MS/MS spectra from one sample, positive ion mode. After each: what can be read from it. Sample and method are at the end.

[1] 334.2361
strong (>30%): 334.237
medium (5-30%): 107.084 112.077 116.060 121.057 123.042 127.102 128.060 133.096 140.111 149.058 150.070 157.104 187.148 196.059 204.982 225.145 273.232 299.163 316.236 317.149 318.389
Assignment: Small ions: 133.096 C5H13N2O2+. No confident formula. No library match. Elutes at 8.0 min.

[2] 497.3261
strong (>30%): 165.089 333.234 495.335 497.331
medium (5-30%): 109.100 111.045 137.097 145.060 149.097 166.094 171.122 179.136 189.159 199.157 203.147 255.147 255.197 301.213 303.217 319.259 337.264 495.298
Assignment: Small ions: 145.060 C5H9N2O3+, 111.045 C6H7O2+. No confident formula. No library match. Elutes at 9.2 min.

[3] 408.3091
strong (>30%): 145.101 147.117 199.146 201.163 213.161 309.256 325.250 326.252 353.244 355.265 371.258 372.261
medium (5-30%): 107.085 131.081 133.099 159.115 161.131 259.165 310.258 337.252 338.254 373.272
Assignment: Likely 12-Ketolithocholic acid, CC(CCC(=O)O)C1CCC2C3CCC4CC(O)CCC4(C)C3CC(=O)C12C or a close isomer (C24H38O4, [M+NH4]+). Some main peaks are unassigned, so the spectrum may be mixed. Elutes at 8.0 min.

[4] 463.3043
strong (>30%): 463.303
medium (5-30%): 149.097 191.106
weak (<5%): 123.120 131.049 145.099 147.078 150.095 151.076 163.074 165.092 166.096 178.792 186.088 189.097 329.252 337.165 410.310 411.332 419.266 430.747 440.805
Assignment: Small ions: 149.097 C10H13O+. No confident formula. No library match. Elutes at 10.2 min.

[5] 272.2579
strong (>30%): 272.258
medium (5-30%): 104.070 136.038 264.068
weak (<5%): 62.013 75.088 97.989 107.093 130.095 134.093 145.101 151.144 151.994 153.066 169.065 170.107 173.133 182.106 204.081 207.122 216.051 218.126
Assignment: Tentative composition C16H34NO2+. Elutes at 7.4 min.

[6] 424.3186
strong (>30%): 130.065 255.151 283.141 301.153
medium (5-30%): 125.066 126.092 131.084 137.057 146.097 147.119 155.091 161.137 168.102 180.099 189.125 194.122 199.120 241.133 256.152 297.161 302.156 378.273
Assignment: Small ions: 146.097 C10H12N+, 130.065 C9H8N+, 126.092 C7H12NO+. Possible markers: 130.065 (indole methylene). No confident formula. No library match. Elutes at 7.2 min.

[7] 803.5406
strong (>30%): 413.266 414.267
medium (5-30%): 168.103 180.098 293.189 345.183 359.192 406.260 473.134 510.270 595.335
weak (<5%): 127.097 144.051 205.061 [C13H10NaO+] 277.217 [C18H29O2+] 411.241 415.262 477.277 580.273 603.315 705.773 800.369
Assignment: Tentative composition C48H76NaO8+. This scan alone may not settle the call. (p = 0.77). Elutes at 7.5 min.

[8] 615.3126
strong (>30%): 202.082 315.167 327.168
medium (5-30%): 142.057 148.074 [C7H11NNaO+] 155.072 [C11H9N+•] 180.097 [C5H14N3O4+] 185.074 193.159 [C13H21O+] 203.088 265.097 265.194 293.214 311.139 316.164 317.174 317.210 323.137 328.172 343.221 365.126 613.364
Assignment: C33H44N4NaO6+; most likely C33H44N4O6 as [M+Na]+. No structure assigned. (p = 0.89). Elutes at 9.6 min.
Possible structures for C33H44N4O6 [M+Na]+ (probability): 0.14 C=CC1=C(C)C(Cc2[nH]c(CC3=C(CCC(=O)O)C(C)C(=CC4NC(=O)C(C)C4CC)N3)c(CCC(=O)O)c2C)NC1=O | 0.86 none of these

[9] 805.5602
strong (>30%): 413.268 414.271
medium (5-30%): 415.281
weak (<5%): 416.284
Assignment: [M+Na]+ of C48H78O8; a weak lead is CC(CCC(=O)O)C1CCC2C3C(O)CC4CC(OC(=O)CCC(C)C5CCC6C7C(O)CC8CC(O)CCC8(C)C7CC(O)C56C)CCC4(C)C3CCC12C or something close to it. Another ion of the same compound would help confirm this. (p = 0.51). Elutes at 8.5 min.

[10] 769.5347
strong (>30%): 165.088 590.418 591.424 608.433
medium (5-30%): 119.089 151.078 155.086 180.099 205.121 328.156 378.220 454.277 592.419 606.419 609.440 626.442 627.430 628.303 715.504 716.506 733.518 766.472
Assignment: Precursor loses 3 H2O to 715.504. Small ions: 155.086 C12H11+. No confident formula. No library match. Elutes at 9.0 min.

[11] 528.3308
strong (>30%): 149.134 161.133 [C12H17+] 215.178 [C16H23+] 297.260 321.256 [C24H33+] 339.269 [C24H35O+ (loss of C7H11NO5)] 492.307 [C31H42NO4+ (loss of 2 H2O)] 493.310 511.325 [C31H45NO5+•]
medium (5-30%): 135.117 [C10H15+] 145.098 154.047 159.118 177.131 187.146 229.157 [C16H21O+] 229.190 236.092 [C12H14NO4+] 296.213 [C21H28O+•] 322.193 [C22H26O2+•] 339.225 477.281
Assignment: Tentative composition C31H46NO6+. (p = 0.55). Elutes at 8.8 min.
Possible structures for C31H45NO6 [M+H]+ (probability): 0.14 CC(CCC(=O)Nc1ccc(O)c(C(=O)O)c1)C1CCC2C3C(O)CC4CC(O)CCC4(C)C3CCC12C | 0.86 none of these

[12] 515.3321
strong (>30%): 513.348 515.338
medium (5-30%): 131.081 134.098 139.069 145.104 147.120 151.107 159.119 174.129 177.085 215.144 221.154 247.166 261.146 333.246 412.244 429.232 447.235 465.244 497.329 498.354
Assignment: Small ions: 151.107 C5H15N2O3+, 131.081 C5H11N2O2+. No confident formula. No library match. Elutes at 8.1 min.

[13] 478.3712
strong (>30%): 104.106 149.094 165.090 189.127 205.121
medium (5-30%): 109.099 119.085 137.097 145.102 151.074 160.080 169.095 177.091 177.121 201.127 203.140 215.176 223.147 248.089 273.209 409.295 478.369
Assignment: Small ions: 145.102 C11H13+, 137.097 C9H13O+, 104.106 C5H14NO+. Possible markers: 104.106 (choline). No confident formula. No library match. Elutes at 8.3 min.

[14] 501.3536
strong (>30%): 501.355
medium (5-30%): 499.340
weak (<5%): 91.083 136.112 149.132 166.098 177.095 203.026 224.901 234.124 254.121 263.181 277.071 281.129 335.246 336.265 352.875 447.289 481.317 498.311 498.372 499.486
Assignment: Small ions: 149.132 C11H17+, 136.112 C9H14N+. No confident formula. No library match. Elutes at 10.5 min.

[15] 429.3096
strong (>30%): 107.087 121.104 135.116 [C10H15+] 149.093 [C8H11N3+•] 161.133 [C12H17+] 273.222 [C19H29O+ (loss of C2H12N4O4)] 281.227 289.217 [C19H29O2+ (loss of C2H12N4O3)] 299.236 [C19H29N3+•] 393.276 395.295 411.292 413.303
medium (5-30%): 145.100 [C11H13+] 185.129 [C9H17N2O2+] 187.149 [C14H19+] 197.137 239.182 253.193 [C19H25+ (loss of C2H16N4O5)] 255.214 271.207 [C19H27O+ (loss of C2H14N4O4)] 287.201 [C19H27O2+ (loss of C2H14N4O3)]
Assignment: Tentative composition C21H41N4O5+. This spectrum alone may not be enough to confirm it. (p = 0.54). Elutes at 9.9 min.

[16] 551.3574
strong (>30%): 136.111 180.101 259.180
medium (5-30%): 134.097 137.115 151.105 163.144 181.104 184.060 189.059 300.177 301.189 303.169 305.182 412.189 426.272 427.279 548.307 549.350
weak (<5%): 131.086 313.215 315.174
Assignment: Small ions: 136.111 C9H14N+, 134.097 C9H12N+. No confident formula. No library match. Elutes at 8.3 min.

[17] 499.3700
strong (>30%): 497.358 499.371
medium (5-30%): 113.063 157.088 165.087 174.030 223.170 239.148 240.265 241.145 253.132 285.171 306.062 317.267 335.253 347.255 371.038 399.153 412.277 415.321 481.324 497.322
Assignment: No confident formula. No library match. Elutes at 9.7 min.

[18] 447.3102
strong (>30%): 151.075 [C9H11O2+] 255.210 [C19H27+ (loss of C8H16O5)] 273.222 [C19H29O+ (loss of C8H14O4)]
medium (5-30%): 109.102 [C8H13+] 133.102 [C10H13+] 143.087 [C11H11+] 145.101 [C11H13+] 147.115 149.097 [C10H13O+] 152.078 159.113 161.132 [C12H17+] 173.132 [C13H17+] 177.096 189.124 191.105 [C12H15O2+] 192.109 203.108 [C13H15O2+] 205.123 [C13H17O2+] 256.212 269.219 447.304
Assignment: Tentative composition C27H43O5+. (p = 0.81). Elutes at 9.7 min.

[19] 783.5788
strong (>30%): 355.263 [C24H35O2+] 357.279 [C24H37O2+]
medium (5-30%): 337.251 [C24H33O+] 338.259 339.267 [C24H35O+] 356.267 358.283 373.273 [C24H37O3+] 374.278
weak (<5%): 243.210 [C18H27+] 375.289 [C24H39O3+]
Assignment: [M+H]+ of C48H78O8; a weak lead is CC(CCC(=O)O)C1CCC2C3C(O)CC4CC(OC(=O)CCC(C)C5CCC6C7C(O)CC8CC(O)CCC8(C)C7CC(O)C56C)CCC4(C)C3CCC12C or something close to it. (p = 0.52). Elutes at 8.5 min.
Possible structures for C48H78O8 [M+H]+ (probability): 0.38 CC(CCC(=O)O)C1CCC2C3C(O)CC4CC(OC(=O)CCC(C)C5CCC6C7C(O)CC8CC(O)CCC8(C)C7CC(O)C56C)CCC4(C)C3CCC12C | 0.10 CC(CCC(=O)OC1CCC2(C)C(C1)CC(O)C1C2CC(O)C2(C)C(C(C)CCC(=O)O)CCC12)C1CCC2C3CCC4CC(O)CCC4(C)C3CC(O)C12C | 0.07 CC(CCC(=O)OC1CCC2(C)C(C1)CC(O)C1C2CC(O)C2(C)C(C(C)CCC(=O)O)CCC12)C1CCC2C3C(O)CC4CC(O)CCC4(C)C3CCC12C | 0.45 none of these

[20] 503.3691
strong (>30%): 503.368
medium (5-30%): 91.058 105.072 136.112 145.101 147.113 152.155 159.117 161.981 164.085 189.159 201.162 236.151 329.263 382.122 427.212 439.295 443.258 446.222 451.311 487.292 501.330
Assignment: Small ions: 159.117 C12H15+, 145.101 C11H13+, 136.112 C9H14N+. No confident formula. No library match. Elutes at 8.1 min.

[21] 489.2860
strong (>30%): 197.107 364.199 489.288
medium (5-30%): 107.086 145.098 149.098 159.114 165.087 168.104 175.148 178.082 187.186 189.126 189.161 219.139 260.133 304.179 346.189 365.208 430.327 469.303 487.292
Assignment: Small ions: 107.086 C8H11+. No confident formula. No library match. Elutes at 7.2 min.

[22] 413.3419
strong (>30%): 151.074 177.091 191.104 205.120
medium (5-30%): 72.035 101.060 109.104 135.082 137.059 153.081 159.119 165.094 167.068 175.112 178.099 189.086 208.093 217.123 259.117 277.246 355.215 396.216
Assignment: C28H45O2+; most likely C28H44O2 as [M+H]+. No structure assigned. Elutes at 10.9 min.

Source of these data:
Organism: Homo sapiens
Mass spectrometer: maXis
Study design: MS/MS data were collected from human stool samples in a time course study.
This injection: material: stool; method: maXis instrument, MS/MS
Project: Human Stool Study from Human Stool
MassIVE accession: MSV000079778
